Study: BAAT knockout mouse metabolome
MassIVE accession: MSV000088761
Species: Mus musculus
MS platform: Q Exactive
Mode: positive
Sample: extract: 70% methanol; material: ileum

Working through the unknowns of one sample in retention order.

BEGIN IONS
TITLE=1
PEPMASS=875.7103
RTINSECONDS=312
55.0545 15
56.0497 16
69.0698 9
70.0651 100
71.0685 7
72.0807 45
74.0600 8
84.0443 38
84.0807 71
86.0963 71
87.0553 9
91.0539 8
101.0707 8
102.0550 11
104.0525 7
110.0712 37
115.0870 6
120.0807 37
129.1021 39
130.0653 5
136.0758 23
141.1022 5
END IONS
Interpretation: Fragments with one fitting formula: 141.1022 C7H13N2O+, 136.0758 C8H10NO+, 130.0653 C9H8N+, 129.1021 C6H13N2O+, 120.0807 C8H10N+, 115.0870 C5H11N2O+, 110.0712 C5H8N3+, 102.0550 C4H8NO2+, 101.0707 C4H9N2O+, 91.0539 C7H7+, 87.0553 C3H7N2O+, 86.0963 C5H12N+, 84.0807 C5H10N+, 84.0443 C4H6NO+, 74.0600 C3H8NO+, 72.0807 C4H10N+, 70.0651 C4H8N+, 69.0698 C5H9+, 56.0497 C3H6N+, 55.0545 C4H7+. Possible markers: 136.0758 (tyrosine immonium), 120.0807 (phenylalanine immonium), 110.0712 (histidine immonium). No confident formula. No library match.

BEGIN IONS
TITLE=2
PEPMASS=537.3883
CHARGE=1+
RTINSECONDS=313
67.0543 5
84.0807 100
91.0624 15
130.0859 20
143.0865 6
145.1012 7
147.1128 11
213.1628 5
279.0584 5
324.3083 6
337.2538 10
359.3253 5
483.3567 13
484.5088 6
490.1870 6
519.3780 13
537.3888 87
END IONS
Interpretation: [M+H]+ of C30H52N2O6; probably Lys-CA, CC(CCC(=O)NC(CCCCN)C(=O)O)C1CCC2C3C(O)CC4CC(O)CCC4(C)C3CC(O)C12C or a near isomer.
Annotated peaks: 67.0543: C5H7+; 84.0807: C5H10N+; 130.0859: C6H12NO2+; 145.1012: C11H13+; 147.1128: C6H15N2O2+; 213.1628: C16H21+; 359.3253: C20H43N2O3+; 483.3567: C30H47N2O3+ (loss of 3 H2O); 519.3780: C30H51N2O5+ (loss of H2O); 537.3888: precursor
Structure candidates for C30H52N2O6 [M+H]+, most likely first: Lys-CA, CC(CCC(=O)NC(CCCCN)C(=O)O)C1CCC2C3C(O)CC4CC(O)CCC4(C)C3CC(O)C12C (0.28); other (0.72)

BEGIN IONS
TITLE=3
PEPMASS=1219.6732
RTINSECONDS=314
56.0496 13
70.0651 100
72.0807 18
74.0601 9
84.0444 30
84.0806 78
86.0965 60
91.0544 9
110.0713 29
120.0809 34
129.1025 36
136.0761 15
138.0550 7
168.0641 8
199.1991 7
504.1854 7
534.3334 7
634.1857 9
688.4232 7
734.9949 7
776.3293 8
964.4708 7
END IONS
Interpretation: Fragments with one fitting formula: 138.0550 C7H8NO2+, 136.0761 C8H10NO+, 129.1025 C6H13N2O+, 120.0809 C8H10N+, 110.0713 C5H8N3+, 91.0544 C7H7+, 86.0965 C5H12N+, 84.0806 C5H10N+, 84.0444 C4H6NO+, 74.0601 C3H8NO+, 72.0807 C4H10N+, 70.0651 C4H8N+, 56.0496 C3H6N+. Possible markers: 136.0761 (tyrosine immonium), 120.0809 (phenylalanine immonium), 110.0713 (histidine immonium). No confident formula. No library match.

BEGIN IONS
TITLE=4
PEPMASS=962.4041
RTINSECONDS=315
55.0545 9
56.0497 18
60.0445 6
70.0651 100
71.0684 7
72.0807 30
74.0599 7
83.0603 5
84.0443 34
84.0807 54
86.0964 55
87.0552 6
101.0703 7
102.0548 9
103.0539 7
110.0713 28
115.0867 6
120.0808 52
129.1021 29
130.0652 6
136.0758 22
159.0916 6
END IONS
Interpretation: Fragments with one fitting formula: 159.0916 C10H11N2+, 136.0758 C8H10NO+, 130.0652 C9H8N+, 129.1021 C6H13N2O+, 120.0808 C8H10N+, 115.0867 C5H11N2O+, 110.0713 C5H8N3+, 103.0539 C8H7+, 102.0548 C4H8NO2+, 101.0703 C4H9N2O+, 87.0552 C3H7N2O+, 86.0964 C5H12N+, 84.0807 C5H10N+, 84.0443 C4H6NO+, 74.0599 C3H8NO+, 72.0807 C4H10N+, 70.0651 C4H8N+, 60.0445 C2H6NO+, 56.0497 C3H6N+, 55.0545 C4H7+. Possible markers: 136.0758 (tyrosine immonium), 120.0808 (phenylalanine immonium), 110.0713 (histidine immonium). No confident formula. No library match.

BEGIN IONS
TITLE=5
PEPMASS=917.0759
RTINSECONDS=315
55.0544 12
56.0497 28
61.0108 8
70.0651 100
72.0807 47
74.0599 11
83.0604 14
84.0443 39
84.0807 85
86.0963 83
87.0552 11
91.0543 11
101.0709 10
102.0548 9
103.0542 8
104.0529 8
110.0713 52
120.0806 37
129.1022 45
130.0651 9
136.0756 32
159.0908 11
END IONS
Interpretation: Fragments with one fitting formula: 136.0756 C8H10NO+, 130.0651 C9H8N+, 129.1022 C6H13N2O+, 120.0806 C8H10N+, 110.0713 C5H8N3+, 103.0542 C8H7+, 102.0548 C4H8NO2+, 101.0709 C4H9N2O+, 91.0543 C7H7+, 87.0552 C3H7N2O+, 86.0963 C5H12N+, 84.0807 C5H10N+, 84.0443 C4H6NO+, 83.0604 C4H7N2+, 74.0599 C3H8NO+, 72.0807 C4H10N+, 70.0651 C4H8N+, 56.0497 C3H6N+, 55.0544 C4H7+. Possible markers: 136.0756 (tyrosine immonium), 120.0806 (phenylalanine immonium), 110.0713 (histidine immonium). No confident formula. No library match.

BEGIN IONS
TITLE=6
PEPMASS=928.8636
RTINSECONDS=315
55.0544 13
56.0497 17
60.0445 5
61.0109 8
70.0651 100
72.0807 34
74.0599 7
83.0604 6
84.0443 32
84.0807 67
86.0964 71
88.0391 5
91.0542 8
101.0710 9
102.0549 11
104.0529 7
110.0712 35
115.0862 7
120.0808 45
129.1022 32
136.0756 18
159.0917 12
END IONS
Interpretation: Fragments with one fitting formula: 159.0917 C10H11N2+, 136.0756 C8H10NO+, 129.1022 C6H13N2O+, 120.0808 C8H10N+, 115.0862 C5H11N2O+, 110.0712 C5H8N3+, 102.0549 C4H8NO2+, 101.0710 C4H9N2O+, 91.0542 C7H7+, 88.0391 C3H6NO2+, 86.0964 C5H12N+, 84.0807 C5H10N+, 84.0443 C4H6NO+, 83.0604 C4H7N2+, 74.0599 C3H8NO+, 72.0807 C4H10N+, 70.0651 C4H8N+, 60.0445 C2H6NO+, 56.0497 C3H6N+, 55.0544 C4H7+. Possible markers: 136.0756 (tyrosine immonium), 120.0808 (phenylalanine immonium), 110.0712 (histidine immonium). No confident formula. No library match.

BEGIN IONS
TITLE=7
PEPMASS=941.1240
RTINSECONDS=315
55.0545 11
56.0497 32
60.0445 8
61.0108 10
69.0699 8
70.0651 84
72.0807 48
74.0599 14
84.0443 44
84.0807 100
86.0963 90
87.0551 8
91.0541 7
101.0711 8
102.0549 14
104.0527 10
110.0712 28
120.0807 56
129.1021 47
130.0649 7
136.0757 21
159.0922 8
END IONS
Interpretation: Fragments with one fitting formula: 136.0757 C8H10NO+, 130.0649 C9H8N+, 129.1021 C6H13N2O+, 120.0807 C8H10N+, 110.0712 C5H8N3+, 102.0549 C4H8NO2+, 101.0711 C4H9N2O+, 91.0541 C7H7+, 87.0551 C3H7N2O+, 86.0963 C5H12N+, 84.0807 C5H10N+, 84.0443 C4H6NO+, 74.0599 C3H8NO+, 72.0807 C4H10N+, 70.0651 C4H8N+, 69.0699 C5H9+, 60.0445 C2H6NO+, 56.0497 C3H6N+, 55.0545 C4H7+. Possible markers: 136.0757 (tyrosine immonium), 120.0807 (phenylalanine immonium), 110.0712 (histidine immonium). No confident formula. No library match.

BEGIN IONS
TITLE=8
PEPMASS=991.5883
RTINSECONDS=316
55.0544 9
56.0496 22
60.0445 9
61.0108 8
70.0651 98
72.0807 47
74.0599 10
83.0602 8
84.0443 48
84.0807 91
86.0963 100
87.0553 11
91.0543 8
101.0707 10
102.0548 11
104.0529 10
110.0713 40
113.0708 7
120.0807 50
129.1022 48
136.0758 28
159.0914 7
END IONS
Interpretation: Fragments with one fitting formula: 159.0914 C10H11N2+, 136.0758 C8H10NO+, 129.1022 C6H13N2O+, 120.0807 C8H10N+, 113.0708 C5H9N2O+, 110.0713 C5H8N3+, 102.0548 C4H8NO2+, 101.0707 C4H9N2O+, 91.0543 C7H7+, 87.0553 C3H7N2O+, 86.0963 C5H12N+, 84.0807 C5H10N+, 84.0443 C4H6NO+, 83.0602 C4H7N2+, 74.0599 C3H8NO+, 72.0807 C4H10N+, 70.0651 C4H8N+, 60.0445 C2H6NO+, 56.0496 C3H6N+, 55.0544 C4H7+. Possible markers: 136.0758 (tyrosine immonium), 120.0807 (phenylalanine immonium), 110.0713 (histidine immonium). No confident formula. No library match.

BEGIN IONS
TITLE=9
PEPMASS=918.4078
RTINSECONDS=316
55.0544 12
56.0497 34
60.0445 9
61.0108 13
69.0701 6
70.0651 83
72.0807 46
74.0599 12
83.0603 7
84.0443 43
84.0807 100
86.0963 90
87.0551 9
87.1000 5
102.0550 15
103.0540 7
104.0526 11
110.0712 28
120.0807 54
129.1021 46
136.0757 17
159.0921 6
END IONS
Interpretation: Fragments with one fitting formula: 159.0921 C10H11N2+, 136.0757 C8H10NO+, 129.1021 C6H13N2O+, 120.0807 C8H10N+, 110.0712 C5H8N3+, 103.0540 C8H7+, 102.0550 C4H8NO2+, 87.0551 C3H7N2O+, 86.0963 C5H12N+, 84.0807 C5H10N+, 84.0443 C4H6NO+, 83.0603 C4H7N2+, 74.0599 C3H8NO+, 72.0807 C4H10N+, 70.0651 C4H8N+, 69.0701 C5H9+, 60.0445 C2H6NO+, 56.0497 C3H6N+, 55.0544 C4H7+. Possible markers: 136.0757 (tyrosine immonium), 120.0807 (phenylalanine immonium), 110.0712 (histidine immonium). No confident formula. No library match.

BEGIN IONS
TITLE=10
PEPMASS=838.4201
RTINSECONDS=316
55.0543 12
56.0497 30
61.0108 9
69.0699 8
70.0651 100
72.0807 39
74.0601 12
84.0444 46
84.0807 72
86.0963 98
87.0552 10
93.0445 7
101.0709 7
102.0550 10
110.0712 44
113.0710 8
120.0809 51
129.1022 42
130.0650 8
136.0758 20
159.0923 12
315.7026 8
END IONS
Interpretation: Fragments with one fitting formula: 136.0758 C8H10NO+, 130.0650 C9H8N+, 129.1022 C6H13N2O+, 120.0809 C8H10N+, 113.0710 C5H9N2O+, 110.0712 C5H8N3+, 102.0550 C4H8NO2+, 101.0709 C4H9N2O+, 93.0445 C5H5N2+, 87.0552 C3H7N2O+, 86.0963 C5H12N+, 84.0807 C5H10N+, 84.0444 C4H6NO+, 74.0601 C3H8NO+, 72.0807 C4H10N+, 70.0651 C4H8N+, 69.0699 C5H9+, 56.0497 C3H6N+, 55.0543 C4H7+. Possible markers: 136.0758 (tyrosine immonium), 120.0809 (phenylalanine immonium), 110.0712 (histidine immonium). No confident formula. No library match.

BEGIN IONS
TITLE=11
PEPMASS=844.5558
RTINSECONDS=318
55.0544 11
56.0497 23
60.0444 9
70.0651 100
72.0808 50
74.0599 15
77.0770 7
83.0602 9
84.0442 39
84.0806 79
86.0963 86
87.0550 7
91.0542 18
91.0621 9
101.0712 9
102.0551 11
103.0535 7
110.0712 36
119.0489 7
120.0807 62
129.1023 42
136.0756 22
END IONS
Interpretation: Fragments with one fitting formula: 136.0756 C8H10NO+, 129.1023 C6H13N2O+, 120.0807 C8H10N+, 110.0712 C5H8N3+, 102.0551 C4H8NO2+, 101.0712 C4H9N2O+, 91.0542 C7H7+, 87.0550 C3H7N2O+, 86.0963 C5H12N+, 84.0806 C5H10N+, 84.0442 C4H6NO+, 83.0602 C4H7N2+, 74.0599 C3H8NO+, 72.0808 C4H10N+, 70.0651 C4H8N+, 60.0444 C2H6NO+, 56.0497 C3H6N+, 55.0544 C4H7+. Possible markers: 136.0756 (tyrosine immonium), 120.0807 (phenylalanine immonium), 110.0712 (histidine immonium). No confident formula. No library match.

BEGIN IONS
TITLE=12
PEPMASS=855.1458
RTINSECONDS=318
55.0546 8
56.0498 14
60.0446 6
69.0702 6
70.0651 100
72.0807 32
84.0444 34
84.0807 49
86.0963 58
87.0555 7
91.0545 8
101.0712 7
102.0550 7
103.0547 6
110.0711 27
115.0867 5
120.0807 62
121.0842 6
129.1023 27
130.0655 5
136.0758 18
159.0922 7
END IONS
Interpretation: Fragments with one fitting formula: 136.0758 C8H10NO+, 129.1023 C6H13N2O+, 120.0807 C8H10N+, 110.0711 C5H8N3+, 103.0547 C8H7+, 102.0550 C4H8NO2+, 101.0712 C4H9N2O+, 91.0545 C7H7+, 87.0555 C3H7N2O+, 86.0963 C5H12N+, 84.0807 C5H10N+, 84.0444 C4H6NO+, 72.0807 C4H10N+, 70.0651 C4H8N+, 69.0702 C5H9+, 60.0446 C2H6NO+, 56.0498 C3H6N+, 55.0546 C4H7+. Possible markers: 136.0758 (tyrosine immonium), 120.0807 (phenylalanine immonium), 110.0711 (histidine immonium). No confident formula. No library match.

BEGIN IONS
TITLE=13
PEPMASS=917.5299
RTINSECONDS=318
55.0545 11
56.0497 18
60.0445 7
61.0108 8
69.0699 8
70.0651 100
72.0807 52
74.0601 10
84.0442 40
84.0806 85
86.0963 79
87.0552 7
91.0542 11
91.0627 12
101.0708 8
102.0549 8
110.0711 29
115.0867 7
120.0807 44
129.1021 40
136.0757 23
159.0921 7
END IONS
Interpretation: Fragments with one fitting formula: 159.0921 C10H11N2+, 136.0757 C8H10NO+, 129.1021 C6H13N2O+, 120.0807 C8H10N+, 115.0867 C5H11N2O+, 110.0711 C5H8N3+, 102.0549 C4H8NO2+, 101.0708 C4H9N2O+, 91.0542 C7H7+, 87.0552 C3H7N2O+, 86.0963 C5H12N+, 84.0806 C5H10N+, 84.0442 C4H6NO+, 74.0601 C3H8NO+, 72.0807 C4H10N+, 70.0651 C4H8N+, 69.0699 C5H9+, 60.0445 C2H6NO+, 56.0497 C3H6N+, 55.0545 C4H7+. Possible markers: 136.0757 (tyrosine immonium), 120.0807 (phenylalanine immonium), 110.0711 (histidine immonium). No confident formula. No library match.

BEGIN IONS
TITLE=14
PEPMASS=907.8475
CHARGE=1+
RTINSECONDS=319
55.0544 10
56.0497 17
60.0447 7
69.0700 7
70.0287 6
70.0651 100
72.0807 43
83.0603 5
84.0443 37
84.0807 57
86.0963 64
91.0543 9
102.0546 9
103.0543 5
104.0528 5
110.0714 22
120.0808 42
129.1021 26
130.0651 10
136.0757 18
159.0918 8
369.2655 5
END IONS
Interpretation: Fragments with one fitting formula: 159.0918 C10H11N2+, 136.0757 C8H10NO+, 130.0651 C9H8N+, 129.1021 C6H13N2O+, 120.0808 C8H10N+, 110.0714 C5H8N3+, 103.0543 C8H7+, 102.0546 C4H8NO2+, 91.0543 C7H7+, 86.0963 C5H12N+, 84.0807 C5H10N+, 84.0443 C4H6NO+, 83.0603 C4H7N2+, 72.0807 C4H10N+, 70.0651 C4H8N+, 70.0287 C3H4NO+, 69.0700 C5H9+, 60.0447 C2H6NO+, 56.0497 C3H6N+, 55.0544 C4H7+. Possible markers: 136.0757 (tyrosine immonium), 120.0808 (phenylalanine immonium), 110.0714 (histidine immonium). No confident formula. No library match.

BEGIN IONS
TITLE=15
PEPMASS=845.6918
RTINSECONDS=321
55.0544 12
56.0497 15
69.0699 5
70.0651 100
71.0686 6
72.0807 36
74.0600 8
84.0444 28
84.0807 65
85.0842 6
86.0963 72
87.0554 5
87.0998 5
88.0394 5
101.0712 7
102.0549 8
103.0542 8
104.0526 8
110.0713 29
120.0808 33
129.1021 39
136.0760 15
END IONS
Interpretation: Fragments with one fitting formula: 136.0760 C8H10NO+, 129.1021 C6H13N2O+, 120.0808 C8H10N+, 110.0713 C5H8N3+, 103.0542 C8H7+, 102.0549 C4H8NO2+, 101.0712 C4H9N2O+, 88.0394 C3H6NO2+, 86.0963 C5H12N+, 84.0807 C5H10N+, 84.0444 C4H6NO+, 74.0600 C3H8NO+, 72.0807 C4H10N+, 70.0651 C4H8N+, 69.0699 C5H9+, 56.0497 C3H6N+, 55.0544 C4H7+. Possible markers: 136.0760 (tyrosine immonium), 120.0808 (phenylalanine immonium), 110.0713 (histidine immonium). No confident formula. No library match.

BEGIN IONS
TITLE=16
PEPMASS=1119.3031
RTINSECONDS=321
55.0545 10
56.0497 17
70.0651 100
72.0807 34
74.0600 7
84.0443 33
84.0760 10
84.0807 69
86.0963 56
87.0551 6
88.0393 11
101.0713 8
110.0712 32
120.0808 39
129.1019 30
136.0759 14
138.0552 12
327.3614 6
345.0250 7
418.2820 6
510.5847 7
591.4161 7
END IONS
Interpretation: Fragments with one fitting formula: 138.0552 C7H8NO2+, 136.0759 C8H10NO+, 129.1019 C6H13N2O+, 120.0808 C8H10N+, 110.0712 C5H8N3+, 101.0713 C4H9N2O+, 88.0393 C3H6NO2+, 87.0551 C3H7N2O+, 86.0963 C5H12N+, 84.0807 C5H10N+, 84.0443 C4H6NO+, 74.0600 C3H8NO+, 72.0807 C4H10N+, 70.0651 C4H8N+, 56.0497 C3H6N+, 55.0545 C4H7+. Possible markers: 120.0808 (phenylalanine immonium), 110.0712 (histidine immonium), 86.0963 (leucine or isoleucine immonium). No confident formula. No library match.

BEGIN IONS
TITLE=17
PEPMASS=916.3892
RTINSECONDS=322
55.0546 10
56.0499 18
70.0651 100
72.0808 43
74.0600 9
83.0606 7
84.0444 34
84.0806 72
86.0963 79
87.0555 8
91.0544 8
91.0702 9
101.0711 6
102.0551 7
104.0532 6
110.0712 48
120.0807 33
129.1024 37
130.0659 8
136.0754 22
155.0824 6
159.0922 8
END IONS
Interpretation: Fragments with one fitting formula: 136.0754 C8H10NO+, 129.1024 C6H13N2O+, 120.0807 C8H10N+, 110.0712 C5H8N3+, 102.0551 C4H8NO2+, 101.0711 C4H9N2O+, 91.0544 C7H7+, 87.0555 C3H7N2O+, 86.0963 C5H12N+, 84.0806 C5H10N+, 84.0444 C4H6NO+, 83.0606 C4H7N2+, 74.0600 C3H8NO+, 72.0808 C4H10N+, 70.0651 C4H8N+, 56.0499 C3H6N+, 55.0546 C4H7+. Possible markers: 136.0754 (tyrosine immonium), 120.0807 (phenylalanine immonium), 110.0712 (histidine immonium). No confident formula. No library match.

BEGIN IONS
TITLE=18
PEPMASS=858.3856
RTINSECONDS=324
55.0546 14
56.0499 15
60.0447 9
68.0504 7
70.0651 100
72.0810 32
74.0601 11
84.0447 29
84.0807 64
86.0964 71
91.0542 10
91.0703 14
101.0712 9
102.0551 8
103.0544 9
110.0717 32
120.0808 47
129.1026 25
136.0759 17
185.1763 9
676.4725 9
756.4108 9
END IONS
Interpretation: Fragments with one fitting formula: 136.0759 C8H10NO+, 129.1026 C6H13N2O+, 120.0808 C8H10N+, 103.0544 C8H7+, 102.0551 C4H8NO2+, 101.0712 C4H9N2O+, 91.0542 C7H7+, 86.0964 C5H12N+, 84.0807 C5H10N+, 84.0447 C4H6NO+, 74.0601 C3H8NO+, 72.0810 C4H10N+, 70.0651 C4H8N+, 60.0447 C2H6NO+, 56.0499 C3H6N+, 55.0546 C4H7+. Possible markers: 136.0759 (tyrosine immonium), 120.0808 (phenylalanine immonium), 86.0964 (leucine or isoleucine immonium). No confident formula. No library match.

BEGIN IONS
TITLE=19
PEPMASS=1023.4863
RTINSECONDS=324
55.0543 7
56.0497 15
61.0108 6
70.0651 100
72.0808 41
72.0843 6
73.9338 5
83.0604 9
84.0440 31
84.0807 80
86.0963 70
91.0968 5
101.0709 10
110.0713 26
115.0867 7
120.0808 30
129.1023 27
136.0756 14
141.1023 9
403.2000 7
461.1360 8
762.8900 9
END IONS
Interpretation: Fragments with one fitting formula: 141.1023 C7H13N2O+, 136.0756 C8H10NO+, 129.1023 C6H13N2O+, 120.0808 C8H10N+, 115.0867 C5H11N2O+, 110.0713 C5H8N3+, 101.0709 C4H9N2O+, 86.0963 C5H12N+, 84.0807 C5H10N+, 84.0440 C4H6NO+, 83.0604 C4H7N2+, 72.0808 C4H10N+, 70.0651 C4H8N+, 56.0497 C3H6N+, 55.0543 C4H7+. Possible markers: 120.0808 (phenylalanine immonium), 110.0713 (histidine immonium), 86.0963 (leucine or isoleucine immonium). No confident formula. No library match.

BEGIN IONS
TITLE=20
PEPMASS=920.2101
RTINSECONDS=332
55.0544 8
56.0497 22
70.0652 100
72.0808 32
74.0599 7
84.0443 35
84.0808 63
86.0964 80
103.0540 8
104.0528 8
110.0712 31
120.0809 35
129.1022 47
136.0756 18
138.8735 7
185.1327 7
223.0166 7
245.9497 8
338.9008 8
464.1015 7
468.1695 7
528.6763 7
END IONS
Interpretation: Fragments with one fitting formula: 136.0756 C8H10NO+, 129.1022 C6H13N2O+, 120.0809 C8H10N+, 110.0712 C5H8N3+, 103.0540 C8H7+, 86.0964 C5H12N+, 84.0808 C5H10N+, 84.0443 C4H6NO+, 74.0599 C3H8NO+, 72.0808 C4H10N+, 70.0652 C4H8N+, 56.0497 C3H6N+, 55.0544 C4H7+. Possible markers: 136.0756 (tyrosine immonium), 120.0809 (phenylalanine immonium), 110.0712 (histidine immonium). No confident formula. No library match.

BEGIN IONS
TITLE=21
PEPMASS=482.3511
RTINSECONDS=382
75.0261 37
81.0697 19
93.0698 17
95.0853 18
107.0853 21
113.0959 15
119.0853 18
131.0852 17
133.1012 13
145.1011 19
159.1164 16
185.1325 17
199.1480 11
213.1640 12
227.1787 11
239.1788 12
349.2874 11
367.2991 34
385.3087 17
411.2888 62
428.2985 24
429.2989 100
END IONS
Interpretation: Fragments with one fitting formula: 159.1164 C12H15+, 145.1011 C11H13+, 133.1012 C10H13+, 131.0852 C10H11+, 119.0853 C9H11+, 113.0959 C7H13O+, 107.0853 C8H11+, 95.0853 C7H11+, 93.0698 C7H9+, 81.0697 C6H9+. No confident formula. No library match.

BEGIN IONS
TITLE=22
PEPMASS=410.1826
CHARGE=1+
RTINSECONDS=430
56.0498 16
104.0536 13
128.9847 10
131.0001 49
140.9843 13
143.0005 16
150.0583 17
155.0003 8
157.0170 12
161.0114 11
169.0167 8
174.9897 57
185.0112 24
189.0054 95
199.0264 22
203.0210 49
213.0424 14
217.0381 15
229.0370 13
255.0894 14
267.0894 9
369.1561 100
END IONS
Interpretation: Fragments with one fitting formula: 56.0498 C3H6N+. No confident formula. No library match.
